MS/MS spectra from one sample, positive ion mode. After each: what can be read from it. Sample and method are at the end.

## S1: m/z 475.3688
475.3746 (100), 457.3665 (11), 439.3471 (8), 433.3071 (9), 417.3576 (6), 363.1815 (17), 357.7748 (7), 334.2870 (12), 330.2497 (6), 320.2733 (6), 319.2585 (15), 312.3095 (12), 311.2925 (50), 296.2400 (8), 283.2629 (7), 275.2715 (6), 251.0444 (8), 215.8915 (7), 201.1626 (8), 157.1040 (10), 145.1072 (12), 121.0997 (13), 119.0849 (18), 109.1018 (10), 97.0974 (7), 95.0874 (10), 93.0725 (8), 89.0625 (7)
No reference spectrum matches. No confident formula. Precursor loses 2 H2O to 439.3471. Fragments with one fitting formula: 145.1072 C5H13N4O+, 119.0849 C9H11+, 109.1018 C8H13+. Observed at 496 s.

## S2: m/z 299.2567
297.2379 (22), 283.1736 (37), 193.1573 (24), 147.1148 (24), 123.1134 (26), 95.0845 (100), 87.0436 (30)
Ion formula probably C18H35O3+. A better scan would help confirm this. Observed at 498 s.

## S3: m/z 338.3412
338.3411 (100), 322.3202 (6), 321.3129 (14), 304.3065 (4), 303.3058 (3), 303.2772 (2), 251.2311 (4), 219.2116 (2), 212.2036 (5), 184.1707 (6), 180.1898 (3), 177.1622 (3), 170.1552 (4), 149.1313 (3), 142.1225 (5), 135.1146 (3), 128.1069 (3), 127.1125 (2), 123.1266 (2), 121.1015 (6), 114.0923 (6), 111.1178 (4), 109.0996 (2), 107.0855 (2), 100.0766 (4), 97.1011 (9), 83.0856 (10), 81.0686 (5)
Composition C22H44NO+; not identified further. A better scan would help confirm this. Observed at 500 s.

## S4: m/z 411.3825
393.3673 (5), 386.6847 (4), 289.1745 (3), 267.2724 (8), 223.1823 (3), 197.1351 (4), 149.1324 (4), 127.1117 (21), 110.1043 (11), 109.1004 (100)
Composition C26H51O3+; not identified further. A better scan would help confirm this. Observed at 502 s.
Chance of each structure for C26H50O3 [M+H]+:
4-(oxolan-2-yl)butan-2-yl octadecanoate, CCCCCCCCCCCCCCCCCC(=O)OC(C)CCC1CCCO1, p=0.15
6-(oxiran-2-yl)hexyl octadecanoate, CCCCCCCCCCCCCCCCCC(=O)OCCCCCCC1CO1, p=0.06
octyl (Z,12R)-12-hydroxyoctadec-9-enoate, CCCCCCCCOC(=O)CCCCCCCC=CCC(O)CCCCCC, p=0.03
something else, p=0.76

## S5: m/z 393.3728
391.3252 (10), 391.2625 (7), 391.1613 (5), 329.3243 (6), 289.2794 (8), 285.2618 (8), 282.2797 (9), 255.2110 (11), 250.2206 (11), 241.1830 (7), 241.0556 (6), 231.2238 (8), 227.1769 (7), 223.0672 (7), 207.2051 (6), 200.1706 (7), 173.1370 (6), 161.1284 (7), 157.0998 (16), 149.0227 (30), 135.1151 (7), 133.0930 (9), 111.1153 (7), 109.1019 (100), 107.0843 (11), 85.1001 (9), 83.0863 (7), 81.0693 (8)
Main product ions: 109.1019 C8H13+, 85.1001 C6H13+, 83.0863 C6H11+, 81.0693 C6H9+. Ion formula probably C26H49O2+. Observed at 503 s.

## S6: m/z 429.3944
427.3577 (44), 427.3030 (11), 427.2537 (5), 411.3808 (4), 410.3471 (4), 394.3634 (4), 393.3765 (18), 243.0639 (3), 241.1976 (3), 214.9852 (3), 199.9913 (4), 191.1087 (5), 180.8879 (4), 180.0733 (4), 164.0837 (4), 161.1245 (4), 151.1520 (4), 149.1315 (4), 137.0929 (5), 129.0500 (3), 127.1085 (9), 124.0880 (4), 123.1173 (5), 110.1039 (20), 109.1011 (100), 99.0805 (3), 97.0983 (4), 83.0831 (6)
Ion formula probably C26H53O4+. Observed at 503 s.

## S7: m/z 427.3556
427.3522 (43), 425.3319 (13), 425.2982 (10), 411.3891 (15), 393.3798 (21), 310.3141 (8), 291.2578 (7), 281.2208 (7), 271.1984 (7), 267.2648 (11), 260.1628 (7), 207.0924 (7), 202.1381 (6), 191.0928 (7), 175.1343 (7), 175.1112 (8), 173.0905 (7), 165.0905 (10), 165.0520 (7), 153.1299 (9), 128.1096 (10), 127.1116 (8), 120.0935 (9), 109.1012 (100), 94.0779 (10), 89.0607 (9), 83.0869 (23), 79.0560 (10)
Ion formula probably C29H47O2+. Observed at 504 s.

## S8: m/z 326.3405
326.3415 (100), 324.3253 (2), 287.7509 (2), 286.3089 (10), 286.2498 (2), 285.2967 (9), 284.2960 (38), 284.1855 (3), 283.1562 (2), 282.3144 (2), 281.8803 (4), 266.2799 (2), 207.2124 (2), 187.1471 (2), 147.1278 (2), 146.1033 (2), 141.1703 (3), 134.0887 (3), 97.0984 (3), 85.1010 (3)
Ion formula probably C21H44NO+. Observed at 505 s.

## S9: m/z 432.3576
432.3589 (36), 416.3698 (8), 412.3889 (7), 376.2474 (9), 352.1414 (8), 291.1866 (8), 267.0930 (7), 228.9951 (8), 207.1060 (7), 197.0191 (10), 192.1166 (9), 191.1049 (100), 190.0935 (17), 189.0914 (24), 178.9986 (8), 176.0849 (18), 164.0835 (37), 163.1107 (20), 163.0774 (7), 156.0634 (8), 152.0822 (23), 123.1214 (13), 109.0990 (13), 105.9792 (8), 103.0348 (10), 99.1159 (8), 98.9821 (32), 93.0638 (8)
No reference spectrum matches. No confident formula. Fragments with one fitting formula: 99.1159 C7H15+. Observed at 507 s.

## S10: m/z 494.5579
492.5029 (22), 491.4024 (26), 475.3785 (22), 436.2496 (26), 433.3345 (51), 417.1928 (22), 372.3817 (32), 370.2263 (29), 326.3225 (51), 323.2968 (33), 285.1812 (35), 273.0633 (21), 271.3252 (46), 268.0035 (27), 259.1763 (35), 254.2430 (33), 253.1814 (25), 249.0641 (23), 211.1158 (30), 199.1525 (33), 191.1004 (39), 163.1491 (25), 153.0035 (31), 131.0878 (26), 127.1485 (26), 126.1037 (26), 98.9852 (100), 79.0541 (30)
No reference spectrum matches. No confident formula. Fragments with one fitting formula: 127.1485 C9H19+, 79.0541 C6H7+. Observed at 507 s.

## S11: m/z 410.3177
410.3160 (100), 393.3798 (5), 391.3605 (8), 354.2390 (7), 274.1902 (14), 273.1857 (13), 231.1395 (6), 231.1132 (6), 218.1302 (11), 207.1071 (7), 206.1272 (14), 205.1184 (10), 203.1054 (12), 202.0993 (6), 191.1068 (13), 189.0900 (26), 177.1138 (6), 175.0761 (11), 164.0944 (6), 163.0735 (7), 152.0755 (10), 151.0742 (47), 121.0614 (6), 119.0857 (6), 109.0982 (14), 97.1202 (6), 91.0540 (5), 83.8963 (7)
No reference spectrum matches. No confident formula. Fragments with one fitting formula: 119.0857 C9H11+, 91.0540 C7H7+. Observed at 508 s.

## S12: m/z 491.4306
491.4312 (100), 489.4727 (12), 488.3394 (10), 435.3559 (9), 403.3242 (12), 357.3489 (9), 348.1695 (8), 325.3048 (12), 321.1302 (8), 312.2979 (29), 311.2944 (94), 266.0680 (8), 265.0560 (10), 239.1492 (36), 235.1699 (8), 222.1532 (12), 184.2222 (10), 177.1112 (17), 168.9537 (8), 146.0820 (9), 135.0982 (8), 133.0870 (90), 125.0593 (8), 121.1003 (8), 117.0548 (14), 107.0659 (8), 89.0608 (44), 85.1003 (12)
Composition C28H59O6+; not identified further. A better scan would help confirm this. Observed at 510 s.

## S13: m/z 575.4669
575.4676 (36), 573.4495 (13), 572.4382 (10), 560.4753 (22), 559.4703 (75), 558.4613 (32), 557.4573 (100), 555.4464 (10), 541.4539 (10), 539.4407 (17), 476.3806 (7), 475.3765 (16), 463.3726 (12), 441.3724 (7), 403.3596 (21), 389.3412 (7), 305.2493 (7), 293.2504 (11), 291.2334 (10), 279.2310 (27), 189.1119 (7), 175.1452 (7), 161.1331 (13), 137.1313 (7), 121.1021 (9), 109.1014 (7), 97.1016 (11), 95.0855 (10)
Fragment formulas: 557.4573 C36H61O4+, 279.2310 C18H31O2+. Ion formula probably C36H63O5+. Observed at 511 s.

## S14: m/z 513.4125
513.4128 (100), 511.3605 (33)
Ion formula probably C28H58NaO6+. This ion alone may not settle the call. Observed at 511 s.

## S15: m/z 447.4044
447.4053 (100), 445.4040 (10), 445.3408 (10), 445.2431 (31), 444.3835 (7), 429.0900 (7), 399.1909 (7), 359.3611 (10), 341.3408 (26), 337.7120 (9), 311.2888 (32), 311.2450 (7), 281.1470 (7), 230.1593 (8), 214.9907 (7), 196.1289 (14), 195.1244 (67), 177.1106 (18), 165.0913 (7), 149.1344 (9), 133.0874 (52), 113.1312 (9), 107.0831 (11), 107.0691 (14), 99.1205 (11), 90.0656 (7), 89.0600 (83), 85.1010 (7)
Ion formula probably C26H55O5+. A better scan would help confirm this. Observed at 512 s.

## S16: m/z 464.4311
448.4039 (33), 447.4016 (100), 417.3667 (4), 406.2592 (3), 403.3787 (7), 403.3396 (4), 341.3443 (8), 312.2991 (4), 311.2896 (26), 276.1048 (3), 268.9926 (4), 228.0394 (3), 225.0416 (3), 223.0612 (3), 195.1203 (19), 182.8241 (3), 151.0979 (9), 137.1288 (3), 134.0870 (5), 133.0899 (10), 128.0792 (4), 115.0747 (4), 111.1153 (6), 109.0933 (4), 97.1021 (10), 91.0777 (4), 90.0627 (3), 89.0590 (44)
Ion formula probably C26H58NO5+. This ion alone may not settle the call. Observed at 512 s.

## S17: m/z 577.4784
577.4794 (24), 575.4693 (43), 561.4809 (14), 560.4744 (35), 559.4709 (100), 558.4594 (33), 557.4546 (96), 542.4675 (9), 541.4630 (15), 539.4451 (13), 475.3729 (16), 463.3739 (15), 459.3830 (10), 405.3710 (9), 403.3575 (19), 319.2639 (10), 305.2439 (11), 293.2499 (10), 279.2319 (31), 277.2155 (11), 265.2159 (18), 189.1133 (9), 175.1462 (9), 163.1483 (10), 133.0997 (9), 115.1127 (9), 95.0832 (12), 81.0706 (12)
Ion formula probably C36H65O5+. Observed at 512 s.

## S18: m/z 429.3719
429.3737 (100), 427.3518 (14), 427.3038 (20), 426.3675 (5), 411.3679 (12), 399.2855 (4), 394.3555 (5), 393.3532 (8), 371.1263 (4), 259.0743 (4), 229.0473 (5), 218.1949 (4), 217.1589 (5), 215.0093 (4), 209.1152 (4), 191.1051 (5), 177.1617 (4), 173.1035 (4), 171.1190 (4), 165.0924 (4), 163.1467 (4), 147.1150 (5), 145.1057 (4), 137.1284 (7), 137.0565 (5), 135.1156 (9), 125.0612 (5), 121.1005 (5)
Ion formula probably C29H49O2+. Observed at 512 s.

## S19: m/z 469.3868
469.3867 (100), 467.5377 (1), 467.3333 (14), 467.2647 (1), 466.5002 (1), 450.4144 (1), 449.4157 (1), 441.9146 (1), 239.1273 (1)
Ion formula probably C26H54NaO5+. This ion alone may not settle the call. Observed at 512 s.

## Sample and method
Organism or sample type: Homo sapiens
Instrument: maXis impact HD
Preparation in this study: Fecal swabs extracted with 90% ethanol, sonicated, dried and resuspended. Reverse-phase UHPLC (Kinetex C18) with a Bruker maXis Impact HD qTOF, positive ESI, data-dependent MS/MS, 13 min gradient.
Material: stool (fecal swab)
Extract: 90% ethanol-water
Method: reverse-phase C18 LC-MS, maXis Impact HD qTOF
Data set: American Gut Phase 1 - Metabolomics
Repository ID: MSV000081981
